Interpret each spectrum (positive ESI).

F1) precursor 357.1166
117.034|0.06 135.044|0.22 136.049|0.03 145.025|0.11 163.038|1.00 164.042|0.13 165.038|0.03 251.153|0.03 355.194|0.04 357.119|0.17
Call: No confident formula. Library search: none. RT 2.3 min.

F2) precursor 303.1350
195.092|1.00(C13H11N2+) 196.095|0.16 206.086|0.06 207.090|0.09 208.095|0.05 224.093|0.04 225.103|0.09(C14H13N2O+ loss of C2H6O3) 267.118|0.06 285.124|0.38(C16H17N2O3+ loss of H2O) 286.116|0.04
Call: [M+H]+ of C16H18N2O4; best candidate, uncertain: Aspergillspin B, OCC(O)C(O)CC(O)c1nccc2c1[nH]c1ccccc12. RT 2.8 min.
Chance of each structure for C16H18N2O4 [M+H]+: Aspergillspin B, OCC(O)C(O)CC(O)c1nccc2c1[nH]c1ccccc12, p=0.63 | not listed, p=0.37

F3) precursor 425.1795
116.068|0.03 203.053|0.72(C6H12NaO6+) 204.053|0.03 264.123|0.05 335.151|0.04 341.154|0.02 389.175|0.05 407.164|0.03 408.170|0.03 425.180|1.00(C19H30NaO9+ (precursor))
Call: Best ion formula, uncertain: C19H30NaO9+. RT 2.9 min.

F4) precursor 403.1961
85.028|0.30(C4H5O2+) 125.097|0.32 127.038|0.26 137.096|0.86(C9H13O+) 153.091|1.00(C9H13O2+) 165.091|0.68(C10H13O2+) 167.107|0.47(C10H15O2+) 197.119|0.34(C11H17O3+) 223.134|0.28(C13H19O3+) 241.142|0.90
Call: Likely formula C19H30O9 ([M+H]+, ion C19H31O9+). RT 3.1 min.

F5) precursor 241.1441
95.049|0.24(C6H7O+) 109.101|0.97(C8H13+) 111.081|0.54(C7H11O+) 119.086|0.23(C9H11+) 122.072|0.42(C8H10O+•) 123.080|0.49(C8H11O+) 125.095|0.59 135.081|0.21(C9H11O+) 137.096|1.00(C9H13O+) 153.090|0.47(C9H13O2+ loss of C4H8O2)
Call: Likely formula C13H20O4 ([M+H]+, ion C13H21O4+). RT 3.1 min.

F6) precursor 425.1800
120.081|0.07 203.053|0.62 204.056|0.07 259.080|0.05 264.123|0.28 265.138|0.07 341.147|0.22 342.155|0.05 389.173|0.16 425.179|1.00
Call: Low-mass fragments fit 120.081 C8H10N+. No confident formula. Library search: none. RT 3.1 min.

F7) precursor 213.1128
91.055|0.09(C7H7+) 95.088|0.08 105.069|0.14 109.065|0.09(C7H9O+) 121.103|0.10 123.081|1.00(C8H11O+ loss of C3H6O3) 124.083|0.09 135.079|0.12 149.096|0.28(C10H13O+ loss of CH2O2 + H2O) 177.091|0.15(C11H13O2+ loss of 2 H2O)
Call: Likely formula C11H16O4 ([M+H]+, ion C11H17O4+). RT 3.2 min.

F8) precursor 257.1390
109.065|0.25(C7H9O+) 109.102|0.29(C8H13+) 113.060|0.19(C6H9O2+) 133.101|0.19(C10H13+) 137.060|0.37(C8H9O2+) 137.097|1.00(C9H13O+) 151.076|0.18(C9H11O2+) 161.096|0.19(C11H13O+ loss of C2H8O4) 179.108|0.22(C11H15O2+ loss of C2H6O3) 221.117|0.23(C13H17O3+ loss of 2 H2O)
Call: Likely formula C13H20O5 ([M+H]+, ion C13H21O5+). RT 3.3 min.

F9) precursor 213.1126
112.015|0.12(C5H4O3+•) 123.078|0.30 127.039|0.60(C6H7O3+ loss of C5H10O) 137.057|0.12 149.096|0.13(C10H13O+ loss of CH2O2 + H2O) 155.034|1.00(C7H7O4+ loss of C4H10) 156.036|0.14 170.057|0.89(C8H10O4+•) 171.059|0.09 177.091|0.22(C11H13O2+ loss of 2 H2O)
Call: Best ion formula, uncertain: C11H17O4+. RT 3.4 min.
Chance of each structure for C11H16O4 [M+H]+: Felinone A, CC1CC2=C(CO1)C(=O)C(C)(O)C(O)C2, p=0.13 | not listed, p=0.87

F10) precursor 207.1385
91.054|0.27(C7H7+) 93.070|0.19(C7H9+) 95.086|1.00(C7H11+) 105.070|0.30(C8H9+) 107.086|0.16(C8H11+) 119.086|0.35(C9H11+ loss of C4H8O2) 121.102|0.15(C9H13+ loss of C4H6O2) 123.081|0.34(C8H11O+ loss of C5H8O) 131.085|0.20(C10H11+ loss of C3H8O2) 149.096|0.33(C10H13O+ loss of C3H6O)
Call: Likely formula C13H18O2 ([M+H]+, ion C13H19O2+). RT 3.4 min.
Chance of each structure for C13H18O2 [M+H]+: 4-Oxo-b-ionone, CC(=O)C=CC1=C(C)C(=O)CCC1(C)C, p=0.06 | 3,5,5-trimethyl-4-[(E)-3-oxobut-1-enyl]cyclohex-3-en-1-one, CC(=O)C=CC1=C(C)CC(=O)CC1(C)C, p=0.04 | not listed, p=0.90

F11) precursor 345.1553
93.070|0.18(C7H9+) 95.086|0.57(C7H11+) 97.029|0.15(C5H5O2+) 109.101|0.35(C8H13+) 119.084|0.25 127.038|0.11 137.097|1.00(C9H13O+) 138.100|0.10 155.108|0.21 165.091|0.16(C10H13O2+)
Call: Likely formula C16H24O8 ([M+H]+, ion C16H25O8+). RT 3.7 min.

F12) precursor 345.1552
93.070|0.15(C7H9+) 95.086|0.63(C7H11+) 97.029|0.10(C5H5O2+) 109.102|0.46(C8H13+) 119.086|0.33(C9H11+) 137.096|1.00(C9H13O+) 138.099|0.10 155.107|0.29(C9H15O2+) 165.091|0.17(C10H13O2+) 183.102|0.08(C10H15O3+)
Call: Likely formula C16H24O8 ([M+H]+, ion C16H25O8+). RT 3.7 min.

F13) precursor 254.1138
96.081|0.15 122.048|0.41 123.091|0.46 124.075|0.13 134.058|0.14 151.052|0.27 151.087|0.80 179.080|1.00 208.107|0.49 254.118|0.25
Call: Losses from the precursor: CH2O2 to 208.107, C2H5NO2 to 179.080. Low-mass fragments fit 151.087 C8H11N2O+, 123.091 C7H11N2+, 96.081 C6H10N+. No confident formula. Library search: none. RT 3.8 min.

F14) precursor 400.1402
116.070|0.18(C5H10NO2+) 139.039|0.53(C7H7O3+) 165.018|1.00(C8H5O4+) 166.023|0.14 183.029|0.14(C8H7O5+) 239.074|0.10 285.076|0.69(C16H13O5+) 286.079|0.11 298.146|0.46 299.146|0.13
Call: Likely formula C21H21NO7 ([M+H]+, ion C21H22NO7+). RT 3.9 min.

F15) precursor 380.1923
95.086|0.45(C7H11+) 97.030|0.34 109.029|0.32(C6H5O2+) 109.101|0.26(C8H13+) 137.096|1.00(C9H13O+) 139.111|0.32 155.107|0.51(C9H15O2+) 165.093|0.27 185.115|0.26 203.125|0.39
Call: Best ion formula, uncertain: C16H30NO9+. This spectrum alone may not be enough to confirm it. RT 3.9 min.

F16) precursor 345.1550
93.070|0.21(C7H9+) 95.086|0.80(C7H11+) 109.101|0.33(C8H13+) 119.086|0.35(C9H11+) 121.102|0.28(C9H13+) 127.039|0.20(C6H7O3+) 137.096|1.00(C9H13O+) 139.111|0.42(C9H15O+) 155.107|0.33(C9H15O2+) 165.091|0.20(C10H13O2+)
Call: Likely formula C16H24O8 ([M+H]+, ion C16H25O8+). RT 4.0 min.

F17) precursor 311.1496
95.085|0.26(C7H11+) 109.028|0.59(C6H5O2+) 110.036|0.22(C6H6O2+•) 121.102|0.33(C9H13+) 123.045|0.22(C7H7O2+) 127.039|0.61(C6H7O3+) 265.144|0.16(C15H21O4+ loss of CH2O2) 293.139|0.81(C16H21O5+ loss of H2O) 309.138|0.16 311.149|1.00(C16H23O6+ (precursor))
Call: Likely formula C16H22O6 ([M+H]+, ion C16H23O6+). RT 4.0 min.

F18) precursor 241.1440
95.049|0.22(C6H7O+) 123.045|0.80(C7H7O2+) 137.096|0.35(C9H13O+) 141.055|0.35(C7H9O3+) 145.076|0.24 170.072|0.34 172.088|0.98(C12H12O+•) 197.118|0.18(C11H17O3+ loss of C2H4O) 198.068|1.00 216.077|0.56
Call: Best ion formula, uncertain: C13H21O4+. RT 4.0 min.

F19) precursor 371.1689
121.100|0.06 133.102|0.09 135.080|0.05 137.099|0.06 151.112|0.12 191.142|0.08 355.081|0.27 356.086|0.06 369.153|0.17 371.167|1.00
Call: Low-mass fragments fit 151.112 C10H15O+, 133.102 C10H13+. No confident formula. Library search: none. RT 4.0 min.

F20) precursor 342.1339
91.055|0.29(C7H7+) 177.055|0.13(C10H9O3+) 179.036|0.08 179.072|0.23(C13H9N+•) 205.050|1.00(C11H9O4+) 251.107|0.34(C17H15O2+ loss of C2H5NO3) 279.101|0.44 307.099|0.12 325.108|0.25(C19H17O5+ loss of NH3) 342.135|0.18(C19H20NO5+ (precursor))
Call: Likely formula C19H19NO5 ([M+H]+, ion C19H20NO5+). RT 4.0 min.
Chance of each structure for C19H19NO5 [M+H]+: O=C1c2c(cc(O)c(C3CCCN3)c2O)OC(c2ccccc2)C1O (in silico), p=0.11 | O=C1c2c(O)cc(O)c(C3CCCN3)c2OC(c2ccccc2)C1O (in silico), p=0.07 | not listed, p=0.82

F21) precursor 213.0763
94.041|0.14(C6H6O+•) 120.020|0.16 121.029|0.16(C7H5O2+ loss of C3H8O3) 125.060|0.20(C7H9O2+ loss of C3H4O3) 139.039|0.83(C7H7O3+ loss of C3H6O2) 148.017|0.16 153.056|0.14(C8H9O3+ loss of C2H4O2) 154.063|1.00(C8H10O3+•) 166.027|0.14(C8H6O4+•) 181.049|0.81(C9H9O4+ loss of CH4O)
Call: [M+H]+ of C10H12O5; a weak lead is Methyl syringate, COC(=O)c1cc(OC)c(O)c(OC)c1 or something close to it. RT 4.2 min.
Chance of each structure for C10H12O5 [M+H]+: Methyl syringate, COC(=O)c1cc(OC)c(O)c(OC)c1, p=0.42 | COC(=O)c1cc(O)c(OC)c(OC)c1, p=0.19 | not listed, p=0.39

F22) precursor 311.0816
92.050|0.18(C6H6N+) 108.045|0.36(C6H6NO+) 154.061|0.12(C6H8N3O2+) 155.069|0.09 156.012|0.39(C6H6NO2S+) 156.077|1.00(C6H10N3O2+) 173.059|0.08 218.023|0.09(C6H8N3O4S+ loss of C6H7N) 245.104|0.13(C12H13N4O2+ loss of H2O2S) 311.081|0.20(C12H15N4O4S+ (precursor))
Call: [M+H]+ of C12H14N4O4S, probably Sulfadimethoxine, COc1cc(NS(=O)(=O)c2ccc(N)cc2)nc(OC)n1. RT 4.4 min.
Chance of each structure for C12H14N4O4S [M+H]+: Sulfadimethoxine, COc1cc(NS(=O)(=O)c2ccc(N)cc2)nc(OC)n1, p=0.79 | sulphamoprine, COc1cc(OC)nc(NS(=O)(=O)c2ccc(N)cc2)n1, p=0.09 | Sulfadoxine, COc1ncnc(NS(=O)(=O)c2ccc(N)cc2)c1OC, p=0.05 | not listed, p=0.07

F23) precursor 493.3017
107.086|0.11(C8H11+) 121.102|0.35(C9H13+) 135.117|0.30(C10H15+) 139.112|0.14(C9H15O+) 149.133|0.15(C11H17+) 185.119|0.13 259.206|0.31(C18H27O+) 277.217|1.00 278.219|0.22 295.227|0.42(C18H31O3+)
Call: Likely formula C24H44O10 ([M+H]+, ion C24H45O10+). RT 4.5 min.

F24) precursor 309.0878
205.077|0.05 206.085|0.17(C14H10N2+•) 207.092|0.08(C14H11N2+) 217.077|0.03 234.079|0.04 235.088|0.07(C15H11N2O+ loss of C2H2O3) 263.082|1.00(C16H11N2O2+ loss of CH2O2) 264.085|0.15 281.092|0.08(C16H13N2O3+ loss of CO) 309.088|0.05(C17H13N2O4+ (precursor))
Call: [M+H]+ of C17H12N2O4, probably Flazin, O=C(O)c1cc2c([nH]c3ccccc32)c(-c2ccc(CO)o2)n1. Class: Harmala alkaloids. RT 4.6 min.
Chance of each structure for C17H12N2O4 [M+H]+: Flazin, O=C(O)c1cc2c([nH]c3ccccc32)c(-c2ccc(CO)o2)n1, p=0.81 | not listed, p=0.19

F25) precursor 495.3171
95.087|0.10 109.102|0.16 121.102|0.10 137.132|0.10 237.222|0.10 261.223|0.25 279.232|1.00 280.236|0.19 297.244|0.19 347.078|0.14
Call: Low-mass fragments fit 137.132 C10H17+, 109.102 C8H13+. No confident formula. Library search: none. RT 4.7 min.

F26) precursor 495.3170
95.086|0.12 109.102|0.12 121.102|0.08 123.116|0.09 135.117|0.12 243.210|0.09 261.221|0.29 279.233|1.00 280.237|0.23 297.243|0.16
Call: Low-mass fragments fit 135.117 C10H15+, 109.102 C8H13+, 95.086 C7H11+. No confident formula. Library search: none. RT 4.7 min.

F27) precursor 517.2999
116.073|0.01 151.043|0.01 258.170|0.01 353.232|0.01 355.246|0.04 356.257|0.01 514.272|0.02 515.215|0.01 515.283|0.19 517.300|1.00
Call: Losses from the precursor: C6H10O5 to 355.246. Candidate ion formulas, none certain: C30H45O5S+ (score 0.45, explains 69%). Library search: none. RT 4.7 min.

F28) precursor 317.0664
137.023|0.02 147.046|0.04 228.042|0.04 229.048|0.02 274.049|0.11 301.034|0.15(C15H9O7+ loss of CH4) 302.043|1.00(C15H10O7+•) 303.046|0.16 304.049|0.04 317.067|0.40(C16H13O7+ (precursor))
Call: The ion is C16H13O7+. This scan alone may not settle the call. RT 4.7 min.

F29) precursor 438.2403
111.044|0.12(C6H7O2+) 147.044|1.00(C9H7O2+) 148.047|0.12 204.102|0.59(C12H14NO2+) 205.106|0.10 218.119|0.08(C13H16NO2+) 275.174|0.11 292.203|0.41(C16H26N3O2+) 421.209|0.13 438.238|0.24(C25H32N3O4+ (precursor))
Call: [M+H]+ of C25H31N3O4; probably Dicoumaroyl Spermidine, O=C(C=Cc1ccc(O)cc1)NCCCCNCCCNC(=O)C=Cc1ccc(O)cc1 or a near isomer. RT 4.8 min.
Chance of each structure for C25H31N3O4 [M+H]+: Dicoumaroyl Spermidine, O=C(C=Cc1ccc(O)cc1)NCCCCNCCCNC(=O)C=Cc1ccc(O)cc1, p=0.38 | O=C1CC(c2ccc(O)cc2)NCCCN(C(=O)C=Cc2ccc(O)cc2)CCCCN1, p=0.07 | not listed, p=0.55

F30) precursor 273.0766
147.045|0.06(C9H7O2+) 149.024|0.40(C8H5O3+) 153.019|0.91(C7H5O4+) 153.070|0.11(C12H9+) 154.022|0.06 181.065|0.09(C13H9O+ loss of C2H4O4) 199.076|1.00(C13H11O2+ loss of C2H2O3) 200.080|0.12 227.070|0.15(C14H11O3+ loss of CH2O2) 255.066|0.08(C15H11O4+ loss of H2O)
Call: [M+H]+ of C15H12O5; best candidate, uncertain: Pinobanksin, O=C1c2c(O)cc(O)cc2OC(c2ccccc2)C1O. RT 4.8 min.
Chance of each structure for C15H12O5 [M+H]+: Pinobanksin, O=C1c2c(O)cc(O)cc2OC(c2ccccc2)C1O, p=0.65 | 4,6,7-trihydroxy-3-phenyl-3,4-dihydrochromen-2-one, O=C1Oc2cc(O)c(O)cc2C(O)C1c1ccccc1, p=0.05 | not listed, p=0.30

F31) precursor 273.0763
131.085|0.06 149.024|0.46(C8H5O3+) 153.019|0.83(C7H5O4+) 153.070|0.13(C12H9+) 181.065|0.09(C13H9O+ loss of C2H4O4) 199.076|0.93(C13H11O2+ loss of C2H2O3) 200.079|0.12 227.071|0.13(C14H11O3+ loss of CH2O2) 255.064|0.08 271.060|1.00
Call: [M+H]+ of C15H12O5; best candidate, uncertain: Pinobanksin, O=C1c2c(O)cc(O)cc2OC(c2ccccc2)C1O. RT 4.9 min.
Chance of each structure for C15H12O5 [M+H]+: Pinobanksin, O=C1c2c(O)cc(O)cc2OC(c2ccccc2)C1O, p=0.63 | 4,6,7-trihydroxy-3-phenyl-3,4-dihydrochromen-2-one, O=C1Oc2cc(O)c(O)cc2C(O)C1c1ccccc1, p=0.05 | not listed, p=0.32

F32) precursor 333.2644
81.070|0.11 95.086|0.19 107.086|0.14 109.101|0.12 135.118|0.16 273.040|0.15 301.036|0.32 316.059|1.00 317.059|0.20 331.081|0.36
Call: The ion is C18H37O5+. This scan alone may not settle the call. Much of the strong signal is not assigned to this ion. RT 5.1 min.

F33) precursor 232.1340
135.104|0.07 158.098|0.09(C11H12N+ loss of C3H6O2) 161.084|0.09 162.091|0.06(C10H12NO+ loss of C4H6O) 175.099|0.16(C11H13NO+•) 176.107|0.12(C11H14NO+ loss of C3H4O) 189.079|0.37(C11H11NO2+•) 204.103|1.00(C12H14NO2+ loss of C2H4) 205.107|0.15 232.132|0.20(C14H18NO2+ (precursor))
Call: Likely formula C14H17NO2 ([M+H]+, ion C14H18NO2+). RT 5.2 min.
Chance of each structure for C14H17NO2 [M+H]+: 6-ethoxy-2,2,4-trimethylquinolin-8-one, CCOC1=CC(=O)C2=NC(C)(C)C=C(C)C2=C1, p=0.17 | not listed, p=0.83

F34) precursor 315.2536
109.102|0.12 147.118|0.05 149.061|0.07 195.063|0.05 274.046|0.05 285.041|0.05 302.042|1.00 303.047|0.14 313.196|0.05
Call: Best ion formula, uncertain: C18H35O4+. This ion alone may not settle the call. Much of the strong signal is not assigned to this ion. RT 5.2 min.

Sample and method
Source given for the study: food metagenome
Acquired on: maXis
Method: dilution 1x
Material: raw honey, wild
Data set: GFOP - subsets - Qemistree
